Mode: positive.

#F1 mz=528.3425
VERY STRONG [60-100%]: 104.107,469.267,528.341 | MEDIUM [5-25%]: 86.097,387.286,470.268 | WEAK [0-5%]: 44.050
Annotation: Likely the lipid LPC O-18:2 (C26H52NO6P, [M+Na]+).
Assigned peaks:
- 44.050 C2H6N+
- 86.097 C5H12N+
- 104.107 C5H14NO+
- 469.267 C23H43NaO6P+
- 528.341 C26H52NNaO6P+ precursor

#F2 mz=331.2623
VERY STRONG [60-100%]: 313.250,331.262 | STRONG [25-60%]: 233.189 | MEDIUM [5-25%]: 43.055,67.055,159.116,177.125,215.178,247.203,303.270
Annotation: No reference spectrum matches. No formula scored well. Neutral losses: H2O to 313.250. By mass alone: 43.055 C3H7+.

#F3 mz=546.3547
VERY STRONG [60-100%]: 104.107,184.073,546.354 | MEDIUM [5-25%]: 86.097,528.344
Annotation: Likely the lipid LPC 20:3 (C28H52NO7P, [M+H]+).
Assigned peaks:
- 86.097 C5H12N+
- 104.107 C5H14NO+
- 184.073 C5H15NO4P+
- 528.344 C28H51NO6P+
- 546.354 C28H53NO7P+ precursor

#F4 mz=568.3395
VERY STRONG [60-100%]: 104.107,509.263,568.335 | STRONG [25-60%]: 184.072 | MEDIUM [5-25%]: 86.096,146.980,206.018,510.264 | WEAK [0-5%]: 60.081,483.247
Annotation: Best ion formula, uncertain: C28H52NNaO7P+.
Assigned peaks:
- 60.081 C3H10N+
- 86.096 C5H12N+
- 104.107 C5H14NO+
- 146.980 C2H5NaO4P+
- 206.018 C4H10NNaO5P+
- 483.247 C23H41NaO7P+
- 509.263 C25H43NaO7P+
- 568.335 C28H52NNaO7P+ precursor

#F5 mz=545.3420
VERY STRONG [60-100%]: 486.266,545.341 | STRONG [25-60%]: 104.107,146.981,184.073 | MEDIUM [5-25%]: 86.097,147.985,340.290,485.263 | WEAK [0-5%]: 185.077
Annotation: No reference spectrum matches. No formula scored well. Neutral losses: C3H9N to 486.266. By mass alone: 104.107 C5H14NO+, 86.097 C5H12N+. Often a marker: 104.107 (choline); isomers are possible.

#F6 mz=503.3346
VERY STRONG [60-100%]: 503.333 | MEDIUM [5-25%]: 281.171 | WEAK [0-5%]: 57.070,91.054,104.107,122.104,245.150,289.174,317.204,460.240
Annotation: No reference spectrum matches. No formula scored well. By mass alone: 104.107 C5H14NO+, 91.054 C7H7+, 57.070 C4H9+.

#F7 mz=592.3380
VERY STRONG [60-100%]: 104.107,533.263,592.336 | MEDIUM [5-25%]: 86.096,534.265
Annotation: A weak lead: LPC 22:5, C30H52NO7P, [M+Na]+.
Assigned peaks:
- 86.096 C5H12N+
- 104.107 C5H14NO+
- 533.263 C27H43NaO7P+
- 592.336 C30H52NNaO7P+ precursor

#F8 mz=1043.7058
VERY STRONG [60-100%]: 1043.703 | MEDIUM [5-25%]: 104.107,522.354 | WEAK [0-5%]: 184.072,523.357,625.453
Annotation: Ion formula C52H105N2O14P2+; adduct and structure open.

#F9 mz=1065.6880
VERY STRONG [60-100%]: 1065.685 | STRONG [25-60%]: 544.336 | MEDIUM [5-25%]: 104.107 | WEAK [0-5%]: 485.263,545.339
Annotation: Ion formula C52H104N2NaO14P2+; adduct and structure open.

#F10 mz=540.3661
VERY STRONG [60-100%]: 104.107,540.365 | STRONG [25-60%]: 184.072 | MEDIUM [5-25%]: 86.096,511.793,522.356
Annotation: A weak lead: LPC 18:0;O, C26H54NO8P, [M+H]+.
Assigned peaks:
- 86.096 C5H12N+
- 104.107 C5H14NO+
- 184.072 C5H15NO4P+
- 522.356 C26H53NO7P+
- 540.365 C26H55NO8P+ precursor

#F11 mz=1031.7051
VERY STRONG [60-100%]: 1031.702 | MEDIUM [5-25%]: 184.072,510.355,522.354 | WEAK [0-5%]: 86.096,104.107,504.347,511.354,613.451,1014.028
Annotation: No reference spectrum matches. No formula scored well. By mass alone: 104.107 C5H14NO+, 86.096 C5H12N+. Often a marker: 104.107 (choline); isomers are possible.

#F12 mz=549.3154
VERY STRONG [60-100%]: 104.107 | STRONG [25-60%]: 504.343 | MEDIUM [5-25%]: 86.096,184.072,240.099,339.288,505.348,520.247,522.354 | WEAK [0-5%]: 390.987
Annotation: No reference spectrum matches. No formula scored well. By mass alone: 104.107 C5H14NO+, 86.096 C5H12N+. Often a marker: 104.107 (choline); isomers are possible.

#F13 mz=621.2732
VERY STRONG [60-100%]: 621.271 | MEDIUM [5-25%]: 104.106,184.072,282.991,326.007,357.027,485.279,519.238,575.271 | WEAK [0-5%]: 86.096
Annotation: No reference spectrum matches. No formula scored well. By mass alone: 104.106 C5H14NO+, 86.096 C5H12N+. Often a marker: 104.106 (choline); isomers are possible.

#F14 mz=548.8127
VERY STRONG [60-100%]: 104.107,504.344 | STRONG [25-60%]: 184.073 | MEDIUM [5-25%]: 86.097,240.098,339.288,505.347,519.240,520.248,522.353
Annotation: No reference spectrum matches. No formula scored well. By mass alone: 104.107 C5H14NO+, 86.097 C5H12N+. Often a marker: 104.107 (choline); isomers are possible.

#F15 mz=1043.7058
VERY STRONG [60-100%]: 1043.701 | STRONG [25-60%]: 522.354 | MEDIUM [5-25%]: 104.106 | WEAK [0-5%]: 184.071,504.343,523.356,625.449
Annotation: Ion formula C52H105N2O14P2+; adduct and structure open.

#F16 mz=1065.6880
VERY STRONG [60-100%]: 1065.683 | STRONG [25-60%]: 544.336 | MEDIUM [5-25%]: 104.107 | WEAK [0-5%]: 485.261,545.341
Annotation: Ion formula C52H104N2NaO14P2+; adduct and structure open.

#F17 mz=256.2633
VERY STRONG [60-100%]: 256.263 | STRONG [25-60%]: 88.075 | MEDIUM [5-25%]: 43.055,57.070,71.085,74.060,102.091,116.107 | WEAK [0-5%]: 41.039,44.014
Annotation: [M+H]+ of C16H33NO; probably Palmitamide, CCCCCCCCCCCCCCCC(N)=O or a near isomer.
Chance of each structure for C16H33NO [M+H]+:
- 85% Palmitamide, CCCCCCCCCCCCCCCC(N)=O
- 15% none of these
Assigned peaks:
- 41.039 C3H5+
- 43.055 C3H7+
- 44.014 CH2NO+
- 57.070 C4H9+
- 71.085 C5H11+
- 74.060 C3H8NO+
- 88.075 C4H10NO+
- 102.091 C5H12NO+
- 116.107 C6H14NO+
- 256.263 C16H34NO+ precursor

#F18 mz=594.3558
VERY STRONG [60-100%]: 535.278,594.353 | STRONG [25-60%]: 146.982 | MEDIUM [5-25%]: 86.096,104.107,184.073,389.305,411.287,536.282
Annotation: A weak lead: LPC 22:4, C30H54NO7P, [M+Na]+.
Assigned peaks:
- 86.096 C5H12N+
- 104.107 C5H14NO+
- 146.982 C2H5NaO4P+
- 389.305 C25H41O3+
- 535.278 C27H45NaO7P+
- 594.353 C30H54NNaO7P+ precursor

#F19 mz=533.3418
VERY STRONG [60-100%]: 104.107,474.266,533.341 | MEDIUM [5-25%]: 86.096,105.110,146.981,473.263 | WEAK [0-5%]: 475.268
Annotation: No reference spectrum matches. No formula scored well. Neutral losses: C3H9N to 474.266. By mass alone: 104.107 C5H14NO+, 86.096 C5H12N+. Often a marker: 104.107 (choline); isomers are possible.

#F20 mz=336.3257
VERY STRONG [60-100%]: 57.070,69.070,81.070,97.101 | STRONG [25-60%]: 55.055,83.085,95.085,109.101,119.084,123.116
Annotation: A weak lead: FA 22:2 amide, C22H41NO, [M+H]+.
Assigned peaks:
- 55.055 C4H7+
- 57.070 C4H9+
- 69.070 C5H9+
- 81.070 C6H9+
- 83.085 C6H11+
- 95.085 C7H11+
- 97.101 C7H13+
- 109.101 C8H13+
- 123.116 C9H15+

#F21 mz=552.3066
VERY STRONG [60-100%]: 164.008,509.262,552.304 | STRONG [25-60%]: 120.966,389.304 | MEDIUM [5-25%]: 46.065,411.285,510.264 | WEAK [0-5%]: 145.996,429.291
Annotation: Likely the lipid LPE 22:4 (C27H48NO7P, [M+Na]+).
Assigned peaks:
- 46.065 C2H8N+
- 164.008 C2H8NNaO4P+
- 389.304 C25H41O3+
- 411.285 C25H40NaO3+
- 509.262 C25H43NaO7P+
- 552.304 C27H48NNaO7P+ precursor

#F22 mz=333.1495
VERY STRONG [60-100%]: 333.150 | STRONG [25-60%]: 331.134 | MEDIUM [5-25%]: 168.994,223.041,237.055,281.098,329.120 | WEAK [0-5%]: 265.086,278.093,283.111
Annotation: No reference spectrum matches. No formula scored well. Neutral losses: C5H8 to 265.086.

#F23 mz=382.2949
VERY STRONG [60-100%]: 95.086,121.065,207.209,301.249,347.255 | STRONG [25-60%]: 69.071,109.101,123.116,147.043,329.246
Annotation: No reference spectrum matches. No formula scored well. By mass alone: 123.116 C9H15+, 121.065 C8H9O+, 109.101 C8H13+.

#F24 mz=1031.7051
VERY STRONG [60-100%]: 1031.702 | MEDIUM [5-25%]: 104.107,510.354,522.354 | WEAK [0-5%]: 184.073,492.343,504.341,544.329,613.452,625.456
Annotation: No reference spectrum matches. No formula scored well. By mass alone: 104.107 C5H14NO+. Often a marker: 104.107 (choline); isomers are possible.

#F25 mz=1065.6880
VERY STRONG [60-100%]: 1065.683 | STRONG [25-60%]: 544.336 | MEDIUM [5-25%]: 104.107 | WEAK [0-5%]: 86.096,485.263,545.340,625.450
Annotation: Ion formula C52H104N2NaO14P2+; adduct and structure open.

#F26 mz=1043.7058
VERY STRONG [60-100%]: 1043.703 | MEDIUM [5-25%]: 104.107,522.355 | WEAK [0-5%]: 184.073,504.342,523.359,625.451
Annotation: Ion formula C52H105N2O14P2+; adduct and structure open.

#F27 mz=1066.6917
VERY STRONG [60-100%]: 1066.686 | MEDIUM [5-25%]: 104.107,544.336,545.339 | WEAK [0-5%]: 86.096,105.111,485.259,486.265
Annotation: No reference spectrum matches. No formula scored well. By mass alone: 104.107 C5H14NO+, 86.096 C5H12N+. Often a marker: 104.107 (choline); isomers are possible.

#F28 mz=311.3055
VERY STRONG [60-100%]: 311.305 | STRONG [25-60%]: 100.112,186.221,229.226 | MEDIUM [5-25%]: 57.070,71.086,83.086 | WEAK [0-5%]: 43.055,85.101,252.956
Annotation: [M+H]+ of C19H38N2O; probably 1-cyclohexyl-3-dodecylurea, CCCCCCCCCCCCNC(=O)NC1CCCCC1 or a near isomer.
Chance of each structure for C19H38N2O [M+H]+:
- 81% 1-cyclohexyl-3-dodecylurea, CCCCCCCCCCCCNC(=O)NC1CCCCC1
- 19% none of these
Assigned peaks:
- 43.055 C3H7+
- 57.070 C4H9+
- 71.086 C5H11+
- 83.086 C6H11+
- 85.101 C6H13+
- 100.112 C6H14N+
- 186.221 C12H28N+
- 229.226 C13H29N2O+
- 311.305 C19H39N2O+ precursor

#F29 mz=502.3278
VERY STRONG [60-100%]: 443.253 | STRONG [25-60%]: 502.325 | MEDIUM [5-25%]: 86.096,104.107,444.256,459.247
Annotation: Likely formula C24H50NO6P ([M+Na]+, ion C24H50NNaO6P+).
Assigned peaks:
- 86.096 C5H12N+
- 104.107 C5H14NO+
- 443.253 C21H41NaO6P+
- 502.325 C24H50NNaO6P+ precursor

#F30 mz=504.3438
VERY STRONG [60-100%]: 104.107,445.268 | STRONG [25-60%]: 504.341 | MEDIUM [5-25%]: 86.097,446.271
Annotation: A weak lead: LPC O-16:0, C24H52NO6P, [M+Na]+.
Assigned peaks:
- 86.097 C5H12N+
- 104.107 C5H14NO+
- 445.268 C21H43NaO6P+
- 504.341 C24H52NNaO6P+ precursor

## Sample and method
Species: Homo sapiens
MS platform: 6545 Q-TOF LC/MS
Study: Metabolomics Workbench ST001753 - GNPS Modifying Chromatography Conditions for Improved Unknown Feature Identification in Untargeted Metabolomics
Tags: GNPS
